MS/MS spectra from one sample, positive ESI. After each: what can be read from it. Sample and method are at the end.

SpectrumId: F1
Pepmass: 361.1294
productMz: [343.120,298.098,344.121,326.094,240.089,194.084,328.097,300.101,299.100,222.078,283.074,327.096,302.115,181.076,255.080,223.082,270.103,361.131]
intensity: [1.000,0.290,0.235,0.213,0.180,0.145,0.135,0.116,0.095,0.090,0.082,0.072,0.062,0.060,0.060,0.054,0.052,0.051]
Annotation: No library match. Ranked ion formulas (unconfirmed): C18H22N2O4P+ (86% of fragment height). If right, neutral C18H21N2O4P, [M+H]+. Precursor loses H2O to 343.120, H2O + NH3 to 326.094. Observed at 4.3 min.

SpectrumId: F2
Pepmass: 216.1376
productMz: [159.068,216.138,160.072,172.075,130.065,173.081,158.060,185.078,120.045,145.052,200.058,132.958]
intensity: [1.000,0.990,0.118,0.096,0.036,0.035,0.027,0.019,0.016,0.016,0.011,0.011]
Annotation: [M+H]+ of C14H17NO; best candidate, uncertain: Pseudane V, CCCCCc1cc(=O)c2ccccc2[nH]1. Confidence 0.55. Observed at 4.3 min.
Possible structures for C14H17NO [M+H]+ (probability): Pseudane V, CCCCCc1cc(=O)c2ccccc2[nH]1: 0.55 | 2-isopentylquinoline-4-one, CC(C)CCc1cc(=O)c2ccccc2[nH]1: 0.10 | something else: 0.35

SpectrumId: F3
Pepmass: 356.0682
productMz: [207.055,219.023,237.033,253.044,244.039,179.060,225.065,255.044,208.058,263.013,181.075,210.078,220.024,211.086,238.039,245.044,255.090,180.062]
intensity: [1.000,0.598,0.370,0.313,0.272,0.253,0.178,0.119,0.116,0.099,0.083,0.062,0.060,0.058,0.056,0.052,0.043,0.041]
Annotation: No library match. Ranked ion formulas (unconfirmed): C10H19N3O7PS+ (100% of fragment height). Observed at 4.4 min.

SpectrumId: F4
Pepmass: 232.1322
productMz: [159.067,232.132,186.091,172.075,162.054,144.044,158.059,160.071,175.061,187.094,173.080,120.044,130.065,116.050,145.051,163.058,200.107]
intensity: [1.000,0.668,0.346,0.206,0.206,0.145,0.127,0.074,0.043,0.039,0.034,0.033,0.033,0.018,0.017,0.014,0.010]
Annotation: [M+H]+ of C14H17NO2; best candidate, uncertain: 1-hydroxy-2-pentylquinolin-4-one, CCCCCc1cc(=O)c2ccccc2n1O. Confidence 0.59. Observed at 4.4 min.
Possible structures for C14H17NO2 [M+H]+ (probability): 1-hydroxy-2-pentylquinolin-4-one, CCCCCc1cc(=O)c2ccccc2n1O: 0.59 | something else: 0.41

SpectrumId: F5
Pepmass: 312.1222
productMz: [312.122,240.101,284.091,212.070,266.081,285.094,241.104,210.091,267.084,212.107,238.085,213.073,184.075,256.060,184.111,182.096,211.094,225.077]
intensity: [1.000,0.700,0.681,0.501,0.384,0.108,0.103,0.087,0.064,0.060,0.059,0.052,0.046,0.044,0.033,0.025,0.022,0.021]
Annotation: Likely formula C18H17NO4 ([M+H]+, ion C18H18NO4+). Confidence 0.85. Observed at 4.5 min.
Possible structures for C18H17NO4 [M+H]+ (probability): CCOC(=O)c1oc2c(c1C)c(=O)n1c3c(cccc23)CCC1 (in silico): 0.10 | something else: 0.90

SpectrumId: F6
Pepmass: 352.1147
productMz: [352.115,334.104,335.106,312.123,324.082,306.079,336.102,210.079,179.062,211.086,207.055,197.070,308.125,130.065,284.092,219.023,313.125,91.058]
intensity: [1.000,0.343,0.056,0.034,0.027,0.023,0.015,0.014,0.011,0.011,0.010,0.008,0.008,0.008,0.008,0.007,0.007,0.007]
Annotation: Ion formula probably C20H18NO5+. A better scan would help confirm this. Confidence 0.75. Observed at 4.5 min.

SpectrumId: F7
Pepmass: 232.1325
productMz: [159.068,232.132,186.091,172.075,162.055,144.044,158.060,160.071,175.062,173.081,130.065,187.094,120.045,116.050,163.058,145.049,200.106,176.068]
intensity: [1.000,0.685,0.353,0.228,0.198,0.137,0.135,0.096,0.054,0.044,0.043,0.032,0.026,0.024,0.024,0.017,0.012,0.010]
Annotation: [M+H]+ of C14H17NO2; best candidate, uncertain: 1-hydroxy-2-pentylquinolin-4-one, CCCCCc1cc(=O)c2ccccc2n1O. Confidence 0.59. Observed at 4.5 min.
Possible structures for C14H17NO2 [M+H]+ (probability): 1-hydroxy-2-pentylquinolin-4-one, CCCCCc1cc(=O)c2ccccc2n1O: 0.59 | something else: 0.41

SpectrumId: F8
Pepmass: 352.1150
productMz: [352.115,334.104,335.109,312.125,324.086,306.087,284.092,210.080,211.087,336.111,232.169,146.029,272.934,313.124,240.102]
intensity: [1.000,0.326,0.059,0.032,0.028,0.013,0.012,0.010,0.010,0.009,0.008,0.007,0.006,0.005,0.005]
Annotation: Likely formula C18H19NO5 ([M+Na]+, ion C18H19NNaO5+). Confidence 0.72. Observed at 4.5 min.

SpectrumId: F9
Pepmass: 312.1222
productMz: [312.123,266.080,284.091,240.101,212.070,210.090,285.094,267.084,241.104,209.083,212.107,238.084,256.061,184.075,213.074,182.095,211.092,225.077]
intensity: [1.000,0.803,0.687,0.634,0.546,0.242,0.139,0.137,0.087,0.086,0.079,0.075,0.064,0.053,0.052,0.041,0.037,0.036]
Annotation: Likely formula C18H17NO4 ([M+H]+, ion C18H18NO4+). Confidence 0.85. Observed at 4.5 min.
Possible structures for C18H17NO4 [M+H]+ (probability): CCOC(=O)c1oc2c(c1C)c(=O)n1c3c(cccc23)CCC1 (in silico): 0.10 | something else: 0.90

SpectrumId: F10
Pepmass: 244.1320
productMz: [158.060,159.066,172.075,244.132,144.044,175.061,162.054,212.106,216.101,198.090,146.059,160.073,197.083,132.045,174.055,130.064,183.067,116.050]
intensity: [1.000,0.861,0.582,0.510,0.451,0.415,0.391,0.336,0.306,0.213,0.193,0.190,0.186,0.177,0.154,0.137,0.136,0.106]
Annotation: Likely formula C15H17NO2 ([M+H]+, ion C15H18NO2+). Confidence 0.78. Observed at 4.5 min.

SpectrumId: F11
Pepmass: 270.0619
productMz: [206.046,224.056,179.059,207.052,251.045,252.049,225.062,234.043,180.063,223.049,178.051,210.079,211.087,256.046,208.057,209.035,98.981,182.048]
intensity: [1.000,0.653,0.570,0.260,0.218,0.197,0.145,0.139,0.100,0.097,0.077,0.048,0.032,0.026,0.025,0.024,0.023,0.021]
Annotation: Ion formula probably C8H16NO7S+. Confidence 0.76. Observed at 4.6 min.

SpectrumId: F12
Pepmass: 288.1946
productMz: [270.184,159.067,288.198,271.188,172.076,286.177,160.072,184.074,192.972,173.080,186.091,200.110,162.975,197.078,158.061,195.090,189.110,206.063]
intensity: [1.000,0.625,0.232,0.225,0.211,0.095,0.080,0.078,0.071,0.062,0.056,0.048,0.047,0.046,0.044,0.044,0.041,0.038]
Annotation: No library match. Ranked ion formulas (unconfirmed): C18H26NO2+ (45% of fragment height). If right, neutral C18H25NO2, [M+H]+. Precursor loses H2O to 270.184. Observed at 4.6 min.

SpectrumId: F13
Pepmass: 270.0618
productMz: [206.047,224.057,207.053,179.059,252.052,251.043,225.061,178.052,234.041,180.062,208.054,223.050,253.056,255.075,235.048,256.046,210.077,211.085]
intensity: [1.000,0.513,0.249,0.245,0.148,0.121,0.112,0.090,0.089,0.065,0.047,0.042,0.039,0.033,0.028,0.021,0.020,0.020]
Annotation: Ion formula probably C8H16NO7S+. Confidence 0.76. Observed at 4.7 min.

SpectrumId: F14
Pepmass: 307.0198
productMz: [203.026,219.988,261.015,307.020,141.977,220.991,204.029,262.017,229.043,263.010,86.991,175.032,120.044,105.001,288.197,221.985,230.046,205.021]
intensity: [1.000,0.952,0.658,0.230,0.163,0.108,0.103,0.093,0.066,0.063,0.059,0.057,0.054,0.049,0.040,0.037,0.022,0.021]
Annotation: [M+H]+ of C13H10N2O3S2; best candidate, uncertain: O=C(O)C1CSC(c2csc(-c3ccccc3O)n2)=N1. Confidence 0.52. Observed at 4.8 min.
Possible structures for C13H10N2O3S2 [M+H]+ (probability): O=C(O)C1CSC(c2csc(-c3ccccc3O)n2)=N1: 0.52 | C=COc1ccc2nc(C3=NC(C(=O)O)CS3)sc2c1: 0.06 | O=C(O)C1CSC(C=Cc2nc3ccc(O)cc3s2)=N1: 0.03 | something else: 0.39

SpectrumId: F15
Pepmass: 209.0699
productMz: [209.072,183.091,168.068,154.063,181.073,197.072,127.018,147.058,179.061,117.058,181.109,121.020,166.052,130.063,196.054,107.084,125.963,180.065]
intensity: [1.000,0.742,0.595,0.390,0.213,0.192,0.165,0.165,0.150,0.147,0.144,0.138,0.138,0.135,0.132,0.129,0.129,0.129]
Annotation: Likely formula C13H8N2O ([M+H]+, ion C13H9N2O+). Much of the strong signal is not assigned to this ion. Observed at 4.8 min.

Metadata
Organism: Pseudomonas aeruginosa
Mass spectrometer: impact
Preparation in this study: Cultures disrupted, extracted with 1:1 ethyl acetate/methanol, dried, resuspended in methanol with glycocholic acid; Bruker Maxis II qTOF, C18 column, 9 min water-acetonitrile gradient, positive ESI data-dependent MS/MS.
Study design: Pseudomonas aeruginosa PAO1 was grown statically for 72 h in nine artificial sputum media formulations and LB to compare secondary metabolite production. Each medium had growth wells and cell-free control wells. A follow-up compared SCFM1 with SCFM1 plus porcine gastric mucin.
Setting: static 24-well plate, 37 C
Medium: SCFM3 artificial sputum medium
Strain: PAO1
Time: 72 h
Porcine gastric mucin % w/v: 0.5
Dataset: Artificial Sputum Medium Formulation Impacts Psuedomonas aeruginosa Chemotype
